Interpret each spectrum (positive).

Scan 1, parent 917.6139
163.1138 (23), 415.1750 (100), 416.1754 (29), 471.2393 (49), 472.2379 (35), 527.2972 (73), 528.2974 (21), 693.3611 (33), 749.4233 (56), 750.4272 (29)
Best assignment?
[M+H]+ of C56H84O10; best candidate, uncertain: CC(C)(C)c1cc(CCC(=O)OCC(CO)(COC(=O)CCc2cc(C(C)(C)C)c(O)c(C(C)(C)C)c2)COC(=O)CCc2cc(C(C)(C)C)c(O)c(C(C)(C)C)c2)cc(C(C)(C)C)c1O. Estimated probability 0.64. Eluted at 10.1 min.
Structure candidates for C56H84O10 [M+H]+, most likely first: 64% CC(C)(C)c1cc(CCC(=O)OCC(CO)(COC(=O)CCc2cc(C(C)(C)C)c(O)c(C(C)(C)C)c2)COC(=O)CCc2cc(C(C)(C)C)c(O)c(C(C)(C)C)c2)cc(C(C)(C)C)c1O; 36% something else
Peak assignments: 415.1750 = C23H27O7+; 472.2379 = C34H32O2+•; 527.2972 = C31H43O7+; 693.3611 = C40H53O10+; 749.4233 = C44H61O10+ loss of C12H24; 750.4272 = C44H62O10+•

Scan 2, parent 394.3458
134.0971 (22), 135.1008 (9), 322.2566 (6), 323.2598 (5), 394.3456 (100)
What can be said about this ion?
Tentative composition C28H44N+. This scan alone may not settle the call. Eluted at 10.4 min.

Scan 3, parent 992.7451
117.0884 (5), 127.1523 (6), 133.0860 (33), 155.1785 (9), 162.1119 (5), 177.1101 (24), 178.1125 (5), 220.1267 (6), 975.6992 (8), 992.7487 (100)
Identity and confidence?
Tentative composition C50H106NO17+. This scan alone may not settle the call. Eluted at 9.3 min.

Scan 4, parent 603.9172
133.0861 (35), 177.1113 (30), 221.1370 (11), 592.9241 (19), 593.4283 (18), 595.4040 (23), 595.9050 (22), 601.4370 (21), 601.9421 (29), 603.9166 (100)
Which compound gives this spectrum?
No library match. No confident formula. Eluted at 8.3 min.

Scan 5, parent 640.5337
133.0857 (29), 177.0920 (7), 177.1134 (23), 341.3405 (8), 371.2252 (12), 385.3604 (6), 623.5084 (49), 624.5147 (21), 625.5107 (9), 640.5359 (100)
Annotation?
Tentative composition C34H74NO9+. This scan alone may not settle the call. Estimated probability 0.74. Eluted at 9.5 min.
Peak assignments: 341.3405 = C22H45O2+; 371.2252 = C16H35O9+; 623.5084 = C34H71O9+ loss of NH3; 640.5359 = precursor

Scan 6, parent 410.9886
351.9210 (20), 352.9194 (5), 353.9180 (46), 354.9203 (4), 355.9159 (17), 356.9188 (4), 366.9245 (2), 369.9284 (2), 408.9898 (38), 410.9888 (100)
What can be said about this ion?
Likely inorganic or metal-containing ion. Estimated probability 0.80. Eluted at 3.2 min.

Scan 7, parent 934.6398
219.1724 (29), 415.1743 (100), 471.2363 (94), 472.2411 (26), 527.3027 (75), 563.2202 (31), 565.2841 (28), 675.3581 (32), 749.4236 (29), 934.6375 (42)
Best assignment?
Tentative composition C56H88NO10+. Another ion of the same compound would help confirm this. Estimated probability 0.82. Eluted at 10.1 min.
Peak assignments: 415.1743 = C23H27O7+; 471.2363 = C27H35O7+; 527.3027 = C34H41NO4+•; 565.2841 = C29H43NO10+•; 749.4236 = C44H61O10+ loss of C12H27N; 934.6375 = precursor

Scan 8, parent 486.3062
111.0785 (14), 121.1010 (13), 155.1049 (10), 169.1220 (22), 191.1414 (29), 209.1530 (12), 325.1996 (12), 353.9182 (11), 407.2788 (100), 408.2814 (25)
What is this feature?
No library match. No confident formula. By mass alone: 169.1220 C10H17O2+, 121.1010 C9H13+. Eluted at 3.1 min.

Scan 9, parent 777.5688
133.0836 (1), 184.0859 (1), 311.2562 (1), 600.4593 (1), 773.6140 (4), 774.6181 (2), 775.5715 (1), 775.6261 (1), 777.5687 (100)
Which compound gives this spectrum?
Composition C40H82NaO12+; not identified further. Another ion of the same compound would help confirm this. Eluted at 9.4 min.

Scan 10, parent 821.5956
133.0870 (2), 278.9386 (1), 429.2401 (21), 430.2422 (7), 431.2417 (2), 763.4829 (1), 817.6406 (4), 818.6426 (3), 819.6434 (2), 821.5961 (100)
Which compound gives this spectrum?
Composition C42H86NaO13+; not identified further. Another ion of the same compound would help confirm this. Eluted at 9.4 min.

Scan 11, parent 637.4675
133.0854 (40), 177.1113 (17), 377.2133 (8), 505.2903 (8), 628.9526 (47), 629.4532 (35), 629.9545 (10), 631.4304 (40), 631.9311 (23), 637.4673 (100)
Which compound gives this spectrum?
Tentative composition C37H65O8+. Eluted at 9.1 min.

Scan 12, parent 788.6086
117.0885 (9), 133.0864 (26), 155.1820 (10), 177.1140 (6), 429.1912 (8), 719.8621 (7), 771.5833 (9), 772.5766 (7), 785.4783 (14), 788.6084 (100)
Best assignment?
Tentative composition C40H86NO13+. Eluted at 8.5 min.

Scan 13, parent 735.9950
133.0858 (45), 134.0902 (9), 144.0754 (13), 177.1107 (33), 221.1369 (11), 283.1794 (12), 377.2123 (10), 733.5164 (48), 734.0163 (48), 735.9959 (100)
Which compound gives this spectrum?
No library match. No confident formula. By mass alone: 144.0754 C5H10N3O2+. Eluted at 8.1 min.

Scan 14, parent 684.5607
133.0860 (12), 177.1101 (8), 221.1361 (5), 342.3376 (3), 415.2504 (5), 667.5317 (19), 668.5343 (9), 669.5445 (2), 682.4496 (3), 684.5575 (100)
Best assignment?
Tentative composition C36H78NO10+. Eluted at 9.5 min.

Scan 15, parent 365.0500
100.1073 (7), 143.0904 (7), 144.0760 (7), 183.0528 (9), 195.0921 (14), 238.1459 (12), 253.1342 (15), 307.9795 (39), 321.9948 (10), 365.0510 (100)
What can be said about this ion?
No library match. No confident formula. By mass alone: 144.0760 C5H10N3O2+. Eluted at 3.1 min.

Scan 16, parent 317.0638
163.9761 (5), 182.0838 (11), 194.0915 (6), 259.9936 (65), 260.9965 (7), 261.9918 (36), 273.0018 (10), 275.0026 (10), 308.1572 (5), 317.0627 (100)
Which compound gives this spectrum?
Likely formula C16H17BrN2 ([M+H]+, ion C16H18BrN2+). This scan alone may not settle the call. Estimated probability 0.75. Eluted at 3.1 min.
Peak assignments: 182.0838 = C12H10N2+•; 259.9936 = C12H9BrN2+•; 273.0018 = C13H10BrN2+ loss of C3H8; 317.0627 = precursor

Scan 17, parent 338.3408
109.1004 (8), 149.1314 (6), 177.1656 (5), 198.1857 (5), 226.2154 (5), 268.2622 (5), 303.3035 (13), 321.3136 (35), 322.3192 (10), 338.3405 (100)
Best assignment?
Likely the lipid FA 22:1 amide (C22H43NO, [M+H]+). Estimated probability 0.90. Eluted at 9.4 min.
Peak assignments: 109.1004 = C8H13+; 149.1314 = C11H17+ loss of C11H27NO; 198.1857 = C12H24NO+ loss of C10H20; 226.2154 = C14H28NO+ loss of C8H16; 268.2622 = C17H34NO+ loss of C5H10; 303.3035 = C22H39+ loss of H2O + NH3; 321.3136 = C22H41O+ loss of NH3; 338.3405 = precursor

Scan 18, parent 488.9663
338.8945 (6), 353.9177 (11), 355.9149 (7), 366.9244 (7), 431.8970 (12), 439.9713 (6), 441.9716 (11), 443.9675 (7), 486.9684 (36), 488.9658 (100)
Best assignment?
Likely inorganic or metal-containing ion. Estimated probability 0.65. Eluted at 3.1 min.

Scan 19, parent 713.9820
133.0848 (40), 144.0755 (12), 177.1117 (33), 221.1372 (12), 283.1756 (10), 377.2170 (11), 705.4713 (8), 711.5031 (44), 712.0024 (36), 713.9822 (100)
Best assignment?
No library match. No confident formula. By mass alone: 144.0755 C5H10N3O2+. Eluted at 8.2 min.

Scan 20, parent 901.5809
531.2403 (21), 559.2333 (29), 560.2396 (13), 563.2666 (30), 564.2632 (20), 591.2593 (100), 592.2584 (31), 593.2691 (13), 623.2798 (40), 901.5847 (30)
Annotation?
Tentative composition C56H77N4O6+. Estimated probability 0.74. Eluted at 10.6 min.
Structure candidates for C56H76N4O6 [M+H]+, most likely first: 19% C=CC1=C(C)C2=NC1=CC1=NC(=CC3=C(C)C4=C(O)C(OC)(C(=O)OC)C(=C5NC(=C2)C(C)C5CCC(=O)OCC=C(C)CCCC(C)CCCC(C)CCCC(C)C)C4=N3)C(CC)=C1C; 81% something else
Peak assignments: 531.2403 = C35H33NO4+•; 559.2333 = C34H31N4O4+; 563.2666 = C36H37NO5+•; 591.2593 = C35H35N4O5+; 901.5847 = precursor

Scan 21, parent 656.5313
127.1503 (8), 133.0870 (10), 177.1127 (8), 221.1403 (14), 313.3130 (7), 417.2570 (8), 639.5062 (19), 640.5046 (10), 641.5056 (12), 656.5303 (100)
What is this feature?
Tentative composition C34H74NO10+. This scan alone may not settle the call. Eluted at 8.6 min.

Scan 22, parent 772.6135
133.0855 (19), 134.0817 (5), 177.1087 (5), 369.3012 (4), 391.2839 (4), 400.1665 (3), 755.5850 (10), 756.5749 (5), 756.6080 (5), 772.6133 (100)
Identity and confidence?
Tentative composition C40H86NO12+. Estimated probability 0.53. Eluted at 9.5 min.
Structure candidates for C40H82O12 [M+NH4]+, most likely first: 14% CCCCCCCCCCCCCCCCCCOCCOCCOCCOCCOCCOCCOCCOCCOCCOCCOCCO; 86% something else
Peak assignments: 369.3012 = C25H39NO+•; 391.2839 = C24H39O4+; 755.5850 = C40H83O12+ loss of NH3; 772.6133 = precursor

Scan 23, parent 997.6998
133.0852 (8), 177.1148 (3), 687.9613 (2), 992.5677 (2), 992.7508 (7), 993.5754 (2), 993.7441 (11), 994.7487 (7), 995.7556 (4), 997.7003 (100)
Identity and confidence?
Tentative composition C50H102NaO17+. Another ion of the same compound would help confirm this. Eluted at 9.3 min.

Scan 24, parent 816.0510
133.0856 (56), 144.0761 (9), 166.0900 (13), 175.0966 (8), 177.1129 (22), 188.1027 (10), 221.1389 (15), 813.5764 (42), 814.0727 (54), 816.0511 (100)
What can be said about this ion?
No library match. No confident formula. By mass alone: 144.0761 C5H10N3O2+. Eluted at 8.9 min.

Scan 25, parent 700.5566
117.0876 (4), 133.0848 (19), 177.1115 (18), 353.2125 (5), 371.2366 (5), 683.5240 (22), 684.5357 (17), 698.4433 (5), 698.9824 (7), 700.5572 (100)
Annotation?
Tentative composition C36H78NO11+. Eluted at 8.6 min.

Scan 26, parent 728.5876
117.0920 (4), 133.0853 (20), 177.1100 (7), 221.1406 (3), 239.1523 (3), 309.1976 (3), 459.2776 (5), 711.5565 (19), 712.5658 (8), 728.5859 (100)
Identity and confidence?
[M+NH4]+ of C38H78O11; a weak lead is CCCCCCCCCCCCCCCCCCOCCOCCOCCOCCOCCOCCOCCOCCOCCOCCO or something close to it. This scan alone may not settle the call. Estimated probability 0.53. Eluted at 9.5 min.
Structure candidates for C38H78O11 [M+NH4]+, most likely first: 53% CCCCCCCCCCCCCCCCCCOCCOCCOCCOCCOCCOCCOCCOCCOCCOCCO; 47% something else
Peak assignments: 459.2776 = C20H43O11+; 711.5565 = C38H79O11+ loss of NH3; 728.5859 = precursor

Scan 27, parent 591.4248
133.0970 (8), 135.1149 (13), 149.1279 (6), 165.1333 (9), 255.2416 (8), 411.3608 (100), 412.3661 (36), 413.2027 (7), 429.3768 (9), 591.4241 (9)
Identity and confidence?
Tentative composition C35H59O7+. Estimated probability 0.80. Eluted at 7.5 min.
Structure candidates for C35H58O7 [M+H]+, most likely first: 17% CCC(CCC(C)C1CCC2C3C(=O)C=C4CC(OC5OC(CO)C(O)C(O)C5O)CCC4(C)C3CCC12C)C(C)C; 83% something else
Peak assignments: 411.3608 = C29H47O+ loss of C6H12O6

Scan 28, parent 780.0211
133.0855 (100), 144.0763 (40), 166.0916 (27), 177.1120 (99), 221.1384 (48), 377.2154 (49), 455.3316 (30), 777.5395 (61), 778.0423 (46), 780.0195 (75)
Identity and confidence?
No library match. No confident formula. By mass alone: 144.0763 C5H10N3O2+. Eluted at 8.1 min.

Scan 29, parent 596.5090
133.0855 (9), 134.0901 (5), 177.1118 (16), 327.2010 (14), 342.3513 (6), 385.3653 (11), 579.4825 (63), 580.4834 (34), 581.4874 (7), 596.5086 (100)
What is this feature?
Likely formula C32H66O8 ([M+NH4]+, ion C32H70NO8+). Class: Organooxygen compounds. This scan alone may not settle the call. Estimated probability 0.91. Eluted at 9.6 min.
Structure candidates for C32H66O8 [M+NH4]+, most likely first: 42% CCCCCCCCCCCCCCCCCCOCCOCCOCCOCCOCCOCCOCCO; 58% something else
Peak assignments: 327.2010 = C14H31O8+; 579.4825 = C32H67O8+ loss of NH3; 596.5086 = precursor

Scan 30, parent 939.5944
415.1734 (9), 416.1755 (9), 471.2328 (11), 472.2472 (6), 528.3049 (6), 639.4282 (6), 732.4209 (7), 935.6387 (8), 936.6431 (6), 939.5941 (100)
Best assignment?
Tentative composition C56H84NaO10+. This scan alone may not settle the call. Eluted at 10.1 min.

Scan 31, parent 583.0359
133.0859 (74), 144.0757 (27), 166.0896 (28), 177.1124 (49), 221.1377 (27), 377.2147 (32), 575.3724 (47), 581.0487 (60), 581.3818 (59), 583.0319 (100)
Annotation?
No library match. No confident formula. By mass alone: 144.0757 C5H10N3O2+. Eluted at 8.8 min.

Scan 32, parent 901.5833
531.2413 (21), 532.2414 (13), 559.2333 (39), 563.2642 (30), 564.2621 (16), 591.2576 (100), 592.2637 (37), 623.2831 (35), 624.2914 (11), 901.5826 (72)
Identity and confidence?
Likely formula C56H76N4O6 ([M+H]+, ion C56H77N4O6+). Estimated probability 0.72. Eluted at 10.7 min.
Structure candidates for C56H76N4O6 [M+H]+, most likely first: 19% C=CC1=C(C)C2=NC1=CC1=NC(=CC3=C(C)C4=C(O)C(OC)(C(=O)OC)C(=C5NC(=C2)C(C)C5CCC(=O)OCC=C(C)CCCC(C)CCCC(C)CCCC(C)C)C4=N3)C(CC)=C1C; 81% something else
Peak assignments: 531.2413 = C35H33NO4+•; 532.2414 = C30H34N3O6+; 559.2333 = C34H31N4O4+; 563.2642 = C34H35N4O4+; 564.2621 = C35H36N2O5+•; 591.2576 = C35H35N4O5+; 623.2831 = C36H39N4O6+; 624.2914 = C36H40N4O6+•; 901.5826 = precursor

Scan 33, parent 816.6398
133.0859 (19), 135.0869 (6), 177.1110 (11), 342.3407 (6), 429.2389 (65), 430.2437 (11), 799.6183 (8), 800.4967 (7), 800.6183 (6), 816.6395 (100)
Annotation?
Tentative composition C42H90NO13+. Eluted at 9.4 min.

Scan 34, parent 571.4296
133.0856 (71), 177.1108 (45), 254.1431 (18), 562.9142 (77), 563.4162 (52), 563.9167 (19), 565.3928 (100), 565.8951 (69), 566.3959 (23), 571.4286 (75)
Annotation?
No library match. No confident formula. Eluted at 9.2 min.

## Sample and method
Species: Alcyonacea (coral)
Acquired on: maXis 4G
Preparation in this study: Extracts analysed on a maXis 4G Q-TOF mass spectrometer.
Sample: method: maXis 4G, LC-MS/MS; material: coral extract
Dataset: SIO coral
